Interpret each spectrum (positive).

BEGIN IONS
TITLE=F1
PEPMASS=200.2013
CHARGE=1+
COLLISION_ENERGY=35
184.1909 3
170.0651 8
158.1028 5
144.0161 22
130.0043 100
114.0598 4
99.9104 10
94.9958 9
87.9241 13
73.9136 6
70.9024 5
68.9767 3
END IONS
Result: Tentative composition C12H26NO+. A better scan would help confirm this. Much of the strong signal is not assigned to this ion. It comes off at 4860 s.

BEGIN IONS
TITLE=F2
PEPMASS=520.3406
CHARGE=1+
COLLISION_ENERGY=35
502.4153 69
271.1887 2
184.0754 100 C12H10NO+
END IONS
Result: Tentatively the lipid LPC 18:2 (C26H50NO7P, [M+H]+). It comes off at 4899 s.

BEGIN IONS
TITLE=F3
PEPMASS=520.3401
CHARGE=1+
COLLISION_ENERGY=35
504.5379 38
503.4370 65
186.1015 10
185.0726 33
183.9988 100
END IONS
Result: Tentative composition C26H51NO7P+. A better scan would help confirm this. It comes off at 4855 s.

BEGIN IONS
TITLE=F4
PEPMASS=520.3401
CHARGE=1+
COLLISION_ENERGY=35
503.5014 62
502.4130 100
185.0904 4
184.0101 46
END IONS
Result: Tentative composition C26H51NO7P+. A better scan would help confirm this. Much of the strong signal is not assigned to this ion. It comes off at 4938 s.

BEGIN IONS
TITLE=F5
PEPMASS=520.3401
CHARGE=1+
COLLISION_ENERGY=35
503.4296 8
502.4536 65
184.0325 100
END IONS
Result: Tentative composition C26H51NO7P+. A better scan would help confirm this. It comes off at 4873 s.

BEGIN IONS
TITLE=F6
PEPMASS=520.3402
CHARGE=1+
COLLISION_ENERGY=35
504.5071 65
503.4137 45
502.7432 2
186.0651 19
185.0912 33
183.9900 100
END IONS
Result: Tentative composition C26H51NO7P+. A better scan would help confirm this. Much of the strong signal is not assigned to this ion. It comes off at 4850 s.

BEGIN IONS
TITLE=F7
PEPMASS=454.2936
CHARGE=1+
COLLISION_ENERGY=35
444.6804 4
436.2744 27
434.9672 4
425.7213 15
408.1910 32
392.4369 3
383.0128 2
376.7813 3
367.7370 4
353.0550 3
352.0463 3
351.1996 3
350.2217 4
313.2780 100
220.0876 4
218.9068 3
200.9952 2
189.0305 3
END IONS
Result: Tentative composition C21H45NO7P+. A better scan would help confirm this. Much of the strong signal is not assigned to this ion. It comes off at 4891 s.

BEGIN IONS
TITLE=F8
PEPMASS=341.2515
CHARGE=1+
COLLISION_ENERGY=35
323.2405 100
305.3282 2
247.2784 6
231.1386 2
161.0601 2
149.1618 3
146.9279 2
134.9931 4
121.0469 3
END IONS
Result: Losses from the precursor: H2O to 323.2405. Tentative formulas, best first: C20H37O2S+, score 0.08. It comes off at 4871 s.

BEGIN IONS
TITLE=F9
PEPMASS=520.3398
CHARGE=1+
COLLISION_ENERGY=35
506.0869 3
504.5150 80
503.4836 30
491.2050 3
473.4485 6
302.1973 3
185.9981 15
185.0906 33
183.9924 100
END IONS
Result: Tentative composition C26H51NO7P+. A better scan would help confirm this. Much of the strong signal is not assigned to this ion. It comes off at 4883 s.

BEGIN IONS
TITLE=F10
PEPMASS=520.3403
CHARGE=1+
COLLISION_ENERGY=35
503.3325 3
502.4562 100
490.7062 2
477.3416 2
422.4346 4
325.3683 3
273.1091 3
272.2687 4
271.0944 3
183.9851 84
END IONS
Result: Tentative composition C26H51NO7P+. A better scan would help confirm this. Much of the strong signal is not assigned to this ion. It comes off at 4924 s.

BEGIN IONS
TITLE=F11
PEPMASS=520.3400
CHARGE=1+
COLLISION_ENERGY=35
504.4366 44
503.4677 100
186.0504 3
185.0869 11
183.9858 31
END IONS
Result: Tentative composition C26H51NO7P+. A better scan would help confirm this. Much of the strong signal is not assigned to this ion. It comes off at 4944 s.

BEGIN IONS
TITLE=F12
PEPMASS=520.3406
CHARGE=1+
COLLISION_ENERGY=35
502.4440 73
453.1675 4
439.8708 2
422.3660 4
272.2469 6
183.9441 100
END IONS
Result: Tentative composition C26H51NO7P+. A better scan would help confirm this. Much of the strong signal is not assigned to this ion. It comes off at 4921 s.

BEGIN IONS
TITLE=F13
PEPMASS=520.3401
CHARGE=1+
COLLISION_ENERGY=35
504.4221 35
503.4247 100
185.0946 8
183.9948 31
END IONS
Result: Tentative composition C26H51NO7P+. A better scan would help confirm this. Much of the strong signal is not assigned to this ion. It comes off at 4945 s.

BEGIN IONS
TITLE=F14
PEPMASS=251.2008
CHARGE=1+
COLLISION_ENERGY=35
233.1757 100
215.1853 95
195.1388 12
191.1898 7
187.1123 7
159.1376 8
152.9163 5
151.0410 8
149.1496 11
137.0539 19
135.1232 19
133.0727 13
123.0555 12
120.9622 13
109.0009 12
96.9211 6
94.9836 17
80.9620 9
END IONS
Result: Losses from the precursor: C4H8 to 195.1388. It comes off at 4936 s.

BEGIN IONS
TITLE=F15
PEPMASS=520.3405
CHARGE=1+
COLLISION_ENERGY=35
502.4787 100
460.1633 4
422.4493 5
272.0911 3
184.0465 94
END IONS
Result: Tentative composition C26H51NO7P+. A better scan would help confirm this. Much of the strong signal is not assigned to this ion. It comes off at 4926 s.

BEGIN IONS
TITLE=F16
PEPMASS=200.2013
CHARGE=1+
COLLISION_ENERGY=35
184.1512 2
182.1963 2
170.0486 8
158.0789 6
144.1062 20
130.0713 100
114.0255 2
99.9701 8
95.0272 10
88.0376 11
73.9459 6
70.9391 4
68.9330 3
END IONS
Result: Tentative composition C12H26NO+. A better scan would help confirm this. Much of the strong signal is not assigned to this ion. It comes off at 4863 s.

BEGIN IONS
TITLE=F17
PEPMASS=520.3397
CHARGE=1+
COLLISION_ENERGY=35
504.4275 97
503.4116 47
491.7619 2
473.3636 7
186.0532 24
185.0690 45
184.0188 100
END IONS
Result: Tentative composition C26H51NO7P+. A better scan would help confirm this. Much of the strong signal is not assigned to this ion. It comes off at 4880 s.

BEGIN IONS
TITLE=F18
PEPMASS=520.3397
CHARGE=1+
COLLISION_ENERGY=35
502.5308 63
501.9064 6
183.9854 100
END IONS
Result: Tentative composition C26H51NO7P+. A better scan would help confirm this. Much of the strong signal is not assigned to this ion. It comes off at 4894 s.

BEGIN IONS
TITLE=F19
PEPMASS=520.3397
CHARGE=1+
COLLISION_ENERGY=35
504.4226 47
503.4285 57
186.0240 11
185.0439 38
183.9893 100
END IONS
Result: Tentative composition C26H51NO7P+. A better scan would help confirm this. It comes off at 4853 s.

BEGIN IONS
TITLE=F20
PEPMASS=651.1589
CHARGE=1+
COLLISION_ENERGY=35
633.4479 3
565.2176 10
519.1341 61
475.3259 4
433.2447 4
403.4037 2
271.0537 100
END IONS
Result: Tentative formulas, best first: C26H37O15P2+, score 0.33. It comes off at 4868 s.

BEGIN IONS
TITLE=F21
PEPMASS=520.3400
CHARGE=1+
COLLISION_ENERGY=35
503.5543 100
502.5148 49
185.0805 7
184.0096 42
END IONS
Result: Tentative composition C26H51NO7P+. A better scan would help confirm this. Much of the strong signal is not assigned to this ion. It comes off at 4936 s.

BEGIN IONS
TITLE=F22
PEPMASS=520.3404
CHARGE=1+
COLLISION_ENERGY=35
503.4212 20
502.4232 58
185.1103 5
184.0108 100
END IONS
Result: Tentative composition C26H51NO7P+. A better scan would help confirm this. Much of the strong signal is not assigned to this ion. It comes off at 4875 s.

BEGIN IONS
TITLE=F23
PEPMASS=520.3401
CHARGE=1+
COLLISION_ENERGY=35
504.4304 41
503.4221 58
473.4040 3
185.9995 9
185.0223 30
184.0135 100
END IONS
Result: Tentative composition C26H51NO7P+. A better scan would help confirm this. It comes off at 4878 s.

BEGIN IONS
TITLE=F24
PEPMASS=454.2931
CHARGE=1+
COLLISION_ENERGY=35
444.9036 2
436.4464 4
435.4141 3
425.8610 3
418.4886 3
408.3575 22
392.0793 3
369.4574 6
356.4346 5
353.2082 2
324.7703 3
320.2517 2
313.3094 100 C20H41O2+ (loss of CH4NO5P)
286.1342 4
227.1800 2
187.9022 4
END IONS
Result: Tentative composition C21H45NO7P+. It comes off at 4896 s.

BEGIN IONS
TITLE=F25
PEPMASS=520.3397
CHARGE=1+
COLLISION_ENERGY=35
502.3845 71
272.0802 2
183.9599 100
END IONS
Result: Tentative composition C26H51NO7P+. A better scan would help confirm this. Much of the strong signal is not assigned to this ion. It comes off at 4897 s.

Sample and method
Listed for the study as a whole: Petroselinum crispum, blank sample
Acquired on: LTQ-FT (Thermo Fisher Scientific)
Sample metadata: cultivar: Paramount; organism: Petroselinum crispum; treatment: cultivation shelf grown
Title: LC-MS analysis of parsley
Repository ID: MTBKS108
